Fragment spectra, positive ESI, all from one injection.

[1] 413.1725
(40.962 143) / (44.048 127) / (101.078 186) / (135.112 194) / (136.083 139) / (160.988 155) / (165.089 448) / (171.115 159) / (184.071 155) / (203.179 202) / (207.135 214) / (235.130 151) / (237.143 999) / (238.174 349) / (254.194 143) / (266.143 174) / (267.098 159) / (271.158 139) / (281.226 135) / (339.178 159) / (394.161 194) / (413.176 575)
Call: Neutral losses: C6H8O6 to 237.143. Small ions: 44.048 C2H6N+. No confident formula. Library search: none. RT = 648 s Energy setting: 20.

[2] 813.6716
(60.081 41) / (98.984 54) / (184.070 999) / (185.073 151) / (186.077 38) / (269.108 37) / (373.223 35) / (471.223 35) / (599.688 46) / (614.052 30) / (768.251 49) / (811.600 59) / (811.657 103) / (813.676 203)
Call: Probably SM 42:2;O2, C47H93N2O6P, as [M+H]+. Estimated probability 0.87. RT = 649 s Energy setting: 20.
Peak assignments: m/z 60.081 C3H10N+; m/z 98.984 H4O4P+; m/z 184.070 C5H15NO4P+; m/z 813.676 precursor

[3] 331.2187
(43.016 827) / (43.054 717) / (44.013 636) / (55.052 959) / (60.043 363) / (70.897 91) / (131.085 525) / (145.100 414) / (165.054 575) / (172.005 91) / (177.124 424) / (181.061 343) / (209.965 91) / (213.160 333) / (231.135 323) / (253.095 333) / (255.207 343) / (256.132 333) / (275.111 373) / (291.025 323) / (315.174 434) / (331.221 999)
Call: Tentative composition C16H31N2O5+. Another ion of the same compound would help confirm this. Estimated probability 0.67. RT = 649 s Energy setting: 20.
Peak assignments: m/z 43.054 C3H7+; m/z 44.013 CH2NO+; m/z 60.043 C2H6NO+; m/z 131.085 C10H11+; m/z 145.100 C11H13+; m/z 165.054 C9H9O3+; m/z 177.124 C7H17N2O3+; m/z 181.061 C8H9N2O3+; m/z 213.160 C11H21N2O2+; m/z 255.207 C14H27N2O2+; m/z 331.221 precursor

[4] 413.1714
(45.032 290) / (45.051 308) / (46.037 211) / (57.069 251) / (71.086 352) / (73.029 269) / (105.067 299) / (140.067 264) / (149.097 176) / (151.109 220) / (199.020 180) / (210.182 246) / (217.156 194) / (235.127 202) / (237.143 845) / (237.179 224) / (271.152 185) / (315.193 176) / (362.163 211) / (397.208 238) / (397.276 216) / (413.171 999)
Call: Neutral losses: H3PO4 to 315.193, C6H8O6 to 237.143. Small ions: 73.029 C3H5O2+, 71.086 C5H11+, 57.069 C4H9+, 45.032 C2H5O+. No confident formula. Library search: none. RT = 649 s Energy setting: 20.

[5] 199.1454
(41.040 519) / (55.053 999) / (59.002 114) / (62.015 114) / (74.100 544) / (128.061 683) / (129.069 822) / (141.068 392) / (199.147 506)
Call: Ion formula C15H19+; adduct and structure open. This scan alone may not settle the call. Estimated probability 0.96. RT = 649 s Energy setting: 20.
Peak assignments: m/z 41.040 C3H5+; m/z 55.053 C4H7+; m/z 129.069 C10H9+; m/z 141.068 C11H9+; m/z 199.147 precursor

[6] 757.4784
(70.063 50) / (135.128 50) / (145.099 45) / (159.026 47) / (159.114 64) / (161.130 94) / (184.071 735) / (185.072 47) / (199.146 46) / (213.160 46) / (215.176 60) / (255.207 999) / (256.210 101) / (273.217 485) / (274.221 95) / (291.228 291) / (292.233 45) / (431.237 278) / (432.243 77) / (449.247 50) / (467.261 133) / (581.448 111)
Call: Neutral losses: C6H8O6 to 581.448. Small ions: 70.063 C4H8N+. No confident formula. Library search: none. RT = 650 s Energy setting: 20.

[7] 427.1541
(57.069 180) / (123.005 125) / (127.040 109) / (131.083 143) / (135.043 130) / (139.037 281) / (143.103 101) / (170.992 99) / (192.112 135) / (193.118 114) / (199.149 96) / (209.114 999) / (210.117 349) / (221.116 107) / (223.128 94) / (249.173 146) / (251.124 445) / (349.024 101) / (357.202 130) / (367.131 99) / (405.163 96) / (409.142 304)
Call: Tentative composition C20H27O10+. This scan alone may not settle the call. Estimated probability 0.77. RT = 650 s Energy setting: 20.
Peak assignments: m/z 57.069 C4H9+; m/z 127.040 C6H7O3+; m/z 135.043 C8H7O2+; m/z 139.037 C7H7O3+; m/z 199.149 C15H19+; m/z 209.114 C12H17O3+; m/z 221.116 C13H17O3+; m/z 251.124 C14H19O4+; m/z 409.142 C20H25O9+

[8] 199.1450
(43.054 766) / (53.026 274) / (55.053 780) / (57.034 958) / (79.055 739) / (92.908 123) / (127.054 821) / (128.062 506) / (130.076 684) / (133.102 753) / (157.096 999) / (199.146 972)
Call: Ion formula C15H19+; adduct and structure open. This scan alone may not settle the call. Estimated probability 0.96. RT = 650 s Energy setting: 20.
Peak assignments: m/z 43.054 C3H7+; m/z 55.053 C4H7+; m/z 79.055 C6H7+; m/z 127.054 C10H7+; m/z 133.102 C10H13+; m/z 199.146 precursor

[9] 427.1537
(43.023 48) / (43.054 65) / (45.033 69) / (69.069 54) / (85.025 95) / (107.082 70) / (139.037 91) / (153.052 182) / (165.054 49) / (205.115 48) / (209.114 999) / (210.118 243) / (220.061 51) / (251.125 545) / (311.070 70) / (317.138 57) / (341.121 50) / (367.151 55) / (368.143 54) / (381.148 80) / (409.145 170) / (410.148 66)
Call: Tentative composition C20H27O10+. This scan alone may not settle the call. Estimated probability 0.77. RT = 650 s Energy setting: 20.
Peak assignments: m/z 43.054 C3H7+; m/z 45.033 C2H5O+; m/z 69.069 C5H9+; m/z 139.037 C7H7O3+; m/z 153.052 C8H9O3+; m/z 165.054 C9H9O3+; m/z 209.114 C12H17O3+; m/z 251.125 C14H19O4+; m/z 317.138 C18H21O5+; m/z 341.121 C16H21O8+; m/z 381.148 C19H25O8+; m/z 409.145 C20H25O9+

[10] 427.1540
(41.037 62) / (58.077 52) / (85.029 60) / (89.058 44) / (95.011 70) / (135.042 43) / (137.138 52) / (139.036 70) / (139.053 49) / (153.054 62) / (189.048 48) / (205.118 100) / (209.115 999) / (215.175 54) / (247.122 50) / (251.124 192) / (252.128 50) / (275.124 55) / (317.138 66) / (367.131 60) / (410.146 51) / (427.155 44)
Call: Tentative composition C20H27O10+. This scan alone may not settle the call. Estimated probability 0.85. RT = 651 s Energy setting: 20.
Peak assignments: m/z 41.037 C3H5+; m/z 85.029 C4H5O2+; m/z 89.058 C4H9O2+; m/z 95.011 C5H3O2+; m/z 135.042 C8H7O2+; m/z 139.036 C7H7O3+; m/z 139.053 C11H7+; m/z 153.054 C8H9O3+; m/z 209.115 C12H17O3+; m/z 251.124 C14H19O4+; m/z 275.124 C16H19O4+; m/z 317.138 C18H21O5+; m/z 427.155 precursor

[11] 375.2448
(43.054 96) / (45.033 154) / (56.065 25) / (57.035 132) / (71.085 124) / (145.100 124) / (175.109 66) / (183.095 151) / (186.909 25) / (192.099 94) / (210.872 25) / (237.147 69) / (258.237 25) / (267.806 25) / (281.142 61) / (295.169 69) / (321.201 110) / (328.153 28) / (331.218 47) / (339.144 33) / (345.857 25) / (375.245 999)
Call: Small ions: 71.085 C5H11+, 45.033 C2H5O+, 43.054 C3H7+. No confident formula. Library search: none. RT = 651 s Energy setting: 20.

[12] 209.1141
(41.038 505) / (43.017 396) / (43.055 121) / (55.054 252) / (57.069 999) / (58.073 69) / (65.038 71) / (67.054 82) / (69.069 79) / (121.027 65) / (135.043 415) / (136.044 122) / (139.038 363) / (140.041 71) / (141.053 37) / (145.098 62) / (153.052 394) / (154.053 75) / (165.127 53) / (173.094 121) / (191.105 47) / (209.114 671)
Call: Ion C12H17O3+, likely [M+H]+ of C12H16O3; structure open. Estimated probability 0.73. RT = 651 s Energy setting: 20.
Peak assignments: m/z 41.038 C3H5+; m/z 43.017 C2H3O+; m/z 43.055 C3H7+; m/z 55.054 C4H7+; m/z 57.069 C4H9+; m/z 65.038 C5H5+; m/z 67.054 C5H7+; m/z 69.069 C5H9+; m/z 121.027 C7H5O2+; m/z 135.043 C8H7O2+; m/z 139.038 C7H7O3+; m/z 165.127 C11H17O+; m/z 173.094 C12H13O+; m/z 191.105 C12H15O2+; m/z 209.114 precursor

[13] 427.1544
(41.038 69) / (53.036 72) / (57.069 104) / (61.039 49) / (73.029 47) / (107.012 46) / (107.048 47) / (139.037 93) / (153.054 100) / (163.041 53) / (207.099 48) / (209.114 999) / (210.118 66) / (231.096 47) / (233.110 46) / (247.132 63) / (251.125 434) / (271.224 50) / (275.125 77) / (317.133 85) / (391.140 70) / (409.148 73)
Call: Tentative composition C20H27O10+. This scan alone may not settle the call. Estimated probability 0.84. RT = 651 s Energy setting: 20.
Peak assignments: m/z 41.038 C3H5+; m/z 53.036 C4H5+; m/z 57.069 C4H9+; m/z 73.029 C3H5O2+; m/z 107.048 C7H7O+; m/z 139.037 C7H7O3+; m/z 153.054 C8H9O3+; m/z 207.099 C12H15O3+; m/z 209.114 C12H17O3+; m/z 247.132 C15H19O3+; m/z 251.125 C14H19O4+; m/z 275.125 C16H19O4+; m/z 317.133 C18H21O5+; m/z 391.140 C20H23O8+; m/z 409.148 C20H25O9+

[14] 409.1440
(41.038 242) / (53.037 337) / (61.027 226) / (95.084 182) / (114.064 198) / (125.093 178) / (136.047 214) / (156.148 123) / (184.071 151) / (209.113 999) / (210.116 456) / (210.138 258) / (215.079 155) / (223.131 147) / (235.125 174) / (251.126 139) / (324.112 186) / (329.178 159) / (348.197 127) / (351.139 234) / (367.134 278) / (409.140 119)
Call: Tentative composition C20H25O9+. Another ion of the same compound would help confirm this. Much of the strong signal is not assigned to this ion. RT = 651 s Energy setting: 20.

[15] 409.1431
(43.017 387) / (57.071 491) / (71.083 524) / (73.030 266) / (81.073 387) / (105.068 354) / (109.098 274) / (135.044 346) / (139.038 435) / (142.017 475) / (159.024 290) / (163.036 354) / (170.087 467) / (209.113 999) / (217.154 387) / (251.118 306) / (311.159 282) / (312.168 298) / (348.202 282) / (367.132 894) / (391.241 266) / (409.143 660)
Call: Tentative composition C20H25O9+. Another ion of the same compound would help confirm this. Much of the strong signal is not assigned to this ion. RT = 652 s Energy setting: 20.

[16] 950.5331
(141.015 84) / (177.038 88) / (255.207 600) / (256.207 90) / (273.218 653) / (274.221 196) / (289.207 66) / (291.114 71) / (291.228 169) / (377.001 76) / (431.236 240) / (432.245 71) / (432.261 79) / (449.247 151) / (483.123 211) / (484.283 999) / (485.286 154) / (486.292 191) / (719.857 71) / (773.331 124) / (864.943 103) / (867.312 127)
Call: Tentative composition C50H80NO16+. Another ion of the same compound would help confirm this. Estimated probability 0.60. RT = 652 s Energy setting: 20.
Peak assignments: m/z 177.038 C6H9O6+; m/z 255.207 C19H27+; m/z 256.207 C18H26N+; m/z 273.218 C19H29O+; m/z 291.114 C23H15+; m/z 291.228 C19H31O2+; m/z 432.245 C17H38NO11+; m/z 432.261 C21H38NO8+

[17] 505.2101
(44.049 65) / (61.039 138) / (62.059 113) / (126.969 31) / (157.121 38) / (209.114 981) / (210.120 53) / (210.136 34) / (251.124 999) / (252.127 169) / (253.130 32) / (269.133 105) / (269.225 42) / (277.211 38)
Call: Small ions: 62.059 C2H8NO+, 44.049 C2H6N+. No confident formula. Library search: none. RT = 652 s Energy setting: 20.

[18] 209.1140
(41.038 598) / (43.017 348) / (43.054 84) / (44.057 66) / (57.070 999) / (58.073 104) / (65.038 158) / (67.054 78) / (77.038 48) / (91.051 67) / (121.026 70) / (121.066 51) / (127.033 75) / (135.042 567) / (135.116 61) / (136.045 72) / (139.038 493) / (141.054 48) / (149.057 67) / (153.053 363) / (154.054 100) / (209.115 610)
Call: Ion C12H17O3+, likely [M+H]+ of C12H16O3; structure open. Estimated probability 0.72. RT = 652 s Energy setting: 20.
Peak assignments: m/z 41.038 C3H5+; m/z 43.017 C2H3O+; m/z 43.054 C3H7+; m/z 57.070 C4H9+; m/z 65.038 C5H5+; m/z 67.054 C5H7+; m/z 77.038 C6H5+; m/z 121.026 C7H5O2+; m/z 121.066 C8H9O+; m/z 135.042 C8H7O2+; m/z 135.116 C10H15+; m/z 139.038 C7H7O3+; m/z 141.054 C7H9O3+; m/z 149.057 C9H9O2+; m/z 153.053 C8H9O3+; m/z 209.115 precursor

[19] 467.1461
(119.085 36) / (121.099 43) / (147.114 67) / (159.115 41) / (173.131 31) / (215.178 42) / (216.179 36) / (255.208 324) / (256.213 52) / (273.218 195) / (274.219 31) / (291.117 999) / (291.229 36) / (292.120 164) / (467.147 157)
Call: Ion C20H28NaO11+, likely [M+Na]+ of C20H28O11; structure open. Estimated probability 0.85. RT = 652 s Energy setting: 20.
Peak assignments: m/z 291.117 C14H20NaO5+; m/z 467.147 precursor
Possible structures for C20H28O11 [M+Na]+ (probability): 16% CC12CCC(C(=O)OC3OC(C(=O)O)C(O)C(O)C3O)C(CCC(=O)O)C1CCC2=O; 84% other

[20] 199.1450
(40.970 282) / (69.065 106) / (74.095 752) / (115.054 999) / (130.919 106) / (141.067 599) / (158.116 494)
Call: Tentative composition C15H19+. This scan alone may not settle the call. Much of the strong signal is not assigned to this ion. RT = 653 s Energy setting: 20.

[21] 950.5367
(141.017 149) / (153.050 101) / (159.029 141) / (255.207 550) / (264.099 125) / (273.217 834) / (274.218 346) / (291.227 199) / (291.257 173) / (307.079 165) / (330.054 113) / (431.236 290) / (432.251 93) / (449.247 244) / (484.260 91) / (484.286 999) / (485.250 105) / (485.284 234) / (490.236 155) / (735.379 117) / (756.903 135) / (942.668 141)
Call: Ion C50H80NO16+, likely [2M+NH4]+ of C25H38O8; structure open. Another ion of the same compound would help confirm this. Estimated probability 0.72. RT = 653 s Energy setting: 20.
Peak assignments: m/z 141.017 C6H5O4+; m/z 159.029 C6H7O5+; m/z 255.207 C19H27+; m/z 264.099 C17H14NO2+; m/z 273.217 C19H29O+; m/z 274.218 C18H28NO+; m/z 291.227 C19H31O2+; m/z 307.079 C15H15O7+; m/z 432.251 C28H34NO3+; m/z 484.260 C35H34NO+; m/z 735.379 C35H59O16+

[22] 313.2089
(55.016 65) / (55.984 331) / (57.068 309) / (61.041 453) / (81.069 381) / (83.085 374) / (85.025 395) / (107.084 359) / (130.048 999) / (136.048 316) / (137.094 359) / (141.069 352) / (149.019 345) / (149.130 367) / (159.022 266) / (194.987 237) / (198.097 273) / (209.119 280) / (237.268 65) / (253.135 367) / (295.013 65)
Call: Tentative composition C16H29N2O4+. This scan alone may not settle the call. Estimated probability 0.72. RT = 653 s Energy setting: 20.
Peak assignments: m/z 57.068 C4H9+; m/z 81.069 C6H9+; m/z 83.085 C6H11+; m/z 107.084 C8H11+; m/z 130.048 C5H8NO3+; m/z 137.094 C9H13O+; m/z 141.069 C11H9+; m/z 149.130 C11H17+

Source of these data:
Sample origin: Homo sapiens
Acquired on: Bruker TIMS tof MS
Material: urine
Extract: FASP filtrate
Sample metadata: factor: Metabolite peak Area; chromatography: Reversed phase; Bruker Intensity Solo 1.8 C18-2 (2.1 × 100 mm 1.8 μm 90 Å); sample source: Urine
Project: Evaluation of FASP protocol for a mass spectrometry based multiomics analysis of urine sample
